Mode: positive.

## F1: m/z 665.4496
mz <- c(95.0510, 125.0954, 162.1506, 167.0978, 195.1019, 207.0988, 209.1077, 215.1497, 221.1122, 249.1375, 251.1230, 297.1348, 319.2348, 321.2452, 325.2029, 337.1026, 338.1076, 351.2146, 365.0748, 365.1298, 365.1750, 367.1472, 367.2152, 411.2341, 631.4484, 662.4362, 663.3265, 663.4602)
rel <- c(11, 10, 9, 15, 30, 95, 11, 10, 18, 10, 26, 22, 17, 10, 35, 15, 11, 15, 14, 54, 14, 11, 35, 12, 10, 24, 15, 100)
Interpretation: Small ions: 162.1506 C8H20NO2+, 95.0510 C6H7O+. tR 7.5 min.

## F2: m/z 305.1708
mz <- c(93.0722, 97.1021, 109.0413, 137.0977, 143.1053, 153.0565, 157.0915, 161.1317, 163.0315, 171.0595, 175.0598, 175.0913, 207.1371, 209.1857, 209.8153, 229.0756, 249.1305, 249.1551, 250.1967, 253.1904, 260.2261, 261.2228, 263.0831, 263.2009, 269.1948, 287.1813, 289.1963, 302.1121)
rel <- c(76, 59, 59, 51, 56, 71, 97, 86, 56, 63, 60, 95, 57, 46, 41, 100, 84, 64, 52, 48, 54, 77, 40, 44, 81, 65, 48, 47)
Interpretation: Losses from the precursor: HCl to 269.1948. Small ions: 137.0977 C9H13O+, 97.1021 C7H13+. tR 4.7 min.

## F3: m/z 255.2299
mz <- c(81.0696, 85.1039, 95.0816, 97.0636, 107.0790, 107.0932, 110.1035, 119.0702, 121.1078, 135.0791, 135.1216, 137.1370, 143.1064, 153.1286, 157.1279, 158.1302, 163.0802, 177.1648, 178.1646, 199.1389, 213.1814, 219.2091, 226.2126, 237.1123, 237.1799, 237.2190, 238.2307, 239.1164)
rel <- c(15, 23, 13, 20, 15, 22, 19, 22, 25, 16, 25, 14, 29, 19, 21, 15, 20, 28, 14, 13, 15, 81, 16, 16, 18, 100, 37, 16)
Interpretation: Tentative composition C16H31O2+. tR 6.1 min.

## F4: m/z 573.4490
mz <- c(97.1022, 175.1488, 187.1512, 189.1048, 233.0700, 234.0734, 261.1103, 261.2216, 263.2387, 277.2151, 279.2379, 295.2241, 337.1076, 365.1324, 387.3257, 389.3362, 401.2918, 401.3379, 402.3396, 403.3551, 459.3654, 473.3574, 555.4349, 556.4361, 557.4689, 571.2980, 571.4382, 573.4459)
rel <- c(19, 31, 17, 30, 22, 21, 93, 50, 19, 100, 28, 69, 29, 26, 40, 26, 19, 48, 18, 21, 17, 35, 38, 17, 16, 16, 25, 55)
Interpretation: Tentative composition C36H61O5+. tR 6.0 min.
Fragment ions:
  573.4459 C36H61O5+ (precursor)
  555.4349 C36H59O4+ (loss of H2O)
  459.3654 C33H47O+
  403.3551 C27H47O2+
  401.3379 C27H45O2+
  387.3257 C26H43O2+
  295.2241 C18H31O3+
  277.2151 C18H29O2+
  263.2387 C18H31O+
  261.2216 C18H29O+
  261.1103 C15H17O4+
  175.1488 C13H19+
  97.1022 C7H13+

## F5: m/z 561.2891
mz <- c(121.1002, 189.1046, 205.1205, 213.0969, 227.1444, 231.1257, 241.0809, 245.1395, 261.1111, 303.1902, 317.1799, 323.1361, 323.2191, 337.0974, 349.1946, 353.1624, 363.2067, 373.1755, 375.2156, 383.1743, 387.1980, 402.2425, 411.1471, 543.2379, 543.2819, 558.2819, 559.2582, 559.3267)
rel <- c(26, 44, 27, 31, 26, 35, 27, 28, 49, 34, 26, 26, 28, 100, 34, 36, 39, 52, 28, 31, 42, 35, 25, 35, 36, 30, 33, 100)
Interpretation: Losses from the precursor: H2O to 543.2819. tR 4.7 min.

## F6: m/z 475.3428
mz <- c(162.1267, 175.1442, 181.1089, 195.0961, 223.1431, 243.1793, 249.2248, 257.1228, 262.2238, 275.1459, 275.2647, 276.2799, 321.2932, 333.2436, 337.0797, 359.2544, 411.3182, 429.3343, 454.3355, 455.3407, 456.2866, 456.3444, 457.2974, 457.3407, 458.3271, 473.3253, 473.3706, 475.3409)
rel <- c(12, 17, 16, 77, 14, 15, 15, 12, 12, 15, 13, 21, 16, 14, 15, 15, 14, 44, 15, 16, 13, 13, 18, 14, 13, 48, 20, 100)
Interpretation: Losses from the precursor: HF to 455.3407. tR 7.7 min.

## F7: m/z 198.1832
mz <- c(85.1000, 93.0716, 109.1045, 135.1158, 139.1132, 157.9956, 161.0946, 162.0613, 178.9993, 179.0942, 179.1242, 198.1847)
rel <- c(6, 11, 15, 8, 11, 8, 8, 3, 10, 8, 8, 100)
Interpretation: Small ions: 85.1000 C6H13+. tR 5.2 min.

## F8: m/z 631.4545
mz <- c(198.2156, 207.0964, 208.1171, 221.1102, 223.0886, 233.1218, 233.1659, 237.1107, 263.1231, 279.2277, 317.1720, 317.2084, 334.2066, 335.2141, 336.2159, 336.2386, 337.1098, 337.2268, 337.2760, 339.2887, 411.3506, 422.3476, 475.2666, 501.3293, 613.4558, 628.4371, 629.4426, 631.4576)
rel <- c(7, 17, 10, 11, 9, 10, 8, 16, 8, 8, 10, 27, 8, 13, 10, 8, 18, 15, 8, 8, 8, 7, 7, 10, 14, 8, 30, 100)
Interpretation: Tentative composition C36H64NaO7+. The call may need more than this one scan. tR 8.3 min.

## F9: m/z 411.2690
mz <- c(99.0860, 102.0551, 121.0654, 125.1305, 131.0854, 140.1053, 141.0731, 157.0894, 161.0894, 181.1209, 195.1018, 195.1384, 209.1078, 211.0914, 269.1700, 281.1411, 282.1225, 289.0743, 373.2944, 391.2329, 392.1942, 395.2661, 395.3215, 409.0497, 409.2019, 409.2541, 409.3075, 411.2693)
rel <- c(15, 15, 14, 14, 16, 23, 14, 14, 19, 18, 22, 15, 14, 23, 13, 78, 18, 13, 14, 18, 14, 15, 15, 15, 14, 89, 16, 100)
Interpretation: Small ions: 102.0551 C4H8NO2+. tR 6.0 min.

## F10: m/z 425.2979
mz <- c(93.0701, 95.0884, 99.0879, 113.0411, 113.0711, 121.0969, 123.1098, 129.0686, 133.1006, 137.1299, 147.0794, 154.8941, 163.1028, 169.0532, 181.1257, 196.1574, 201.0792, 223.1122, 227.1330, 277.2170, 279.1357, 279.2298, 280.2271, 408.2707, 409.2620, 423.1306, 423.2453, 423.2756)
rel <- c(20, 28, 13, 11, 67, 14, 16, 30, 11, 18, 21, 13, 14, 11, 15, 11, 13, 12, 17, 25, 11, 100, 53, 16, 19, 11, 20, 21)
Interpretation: Losses from the precursor: NH3 to 408.2707. Formula candidates: C23H41N2O5+, score 0.43. tR 6.0 min.

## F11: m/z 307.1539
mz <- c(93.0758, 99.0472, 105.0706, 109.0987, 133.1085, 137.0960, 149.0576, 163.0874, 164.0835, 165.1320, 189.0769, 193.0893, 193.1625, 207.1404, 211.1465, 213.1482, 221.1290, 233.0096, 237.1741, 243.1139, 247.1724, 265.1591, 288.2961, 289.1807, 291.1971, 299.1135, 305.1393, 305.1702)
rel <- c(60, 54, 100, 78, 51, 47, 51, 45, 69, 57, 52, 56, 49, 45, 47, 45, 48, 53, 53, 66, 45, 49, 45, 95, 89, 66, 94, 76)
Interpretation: Tentative composition C17H23O5+. The call may need more than this one scan. Some main peaks are unassigned, so the spectrum may be mixed. tR 4.5 min.

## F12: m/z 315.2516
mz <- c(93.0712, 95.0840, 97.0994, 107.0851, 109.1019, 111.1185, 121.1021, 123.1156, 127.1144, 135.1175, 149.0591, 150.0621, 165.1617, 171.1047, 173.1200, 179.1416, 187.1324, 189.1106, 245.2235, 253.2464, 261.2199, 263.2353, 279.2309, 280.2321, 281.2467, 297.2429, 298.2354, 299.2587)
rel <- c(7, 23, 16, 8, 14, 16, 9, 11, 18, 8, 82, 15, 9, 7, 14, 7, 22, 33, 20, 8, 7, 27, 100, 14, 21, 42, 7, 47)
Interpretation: Ion C18H35O4+, likely [M+H]+ of C18H34O4; structure open. tR 5.6 min.

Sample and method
Organism: Homo sapiens
Mass spectrometer: maXis
Preparation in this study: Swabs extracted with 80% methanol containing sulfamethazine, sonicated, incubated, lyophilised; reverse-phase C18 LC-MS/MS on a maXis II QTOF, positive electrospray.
Sample: clinical group: deceased; material: skin swab; method: reverse phase C18, positive ESI, maXis II; treatment: decomposition of donor body outdoors; extract: 80% methanol
Title: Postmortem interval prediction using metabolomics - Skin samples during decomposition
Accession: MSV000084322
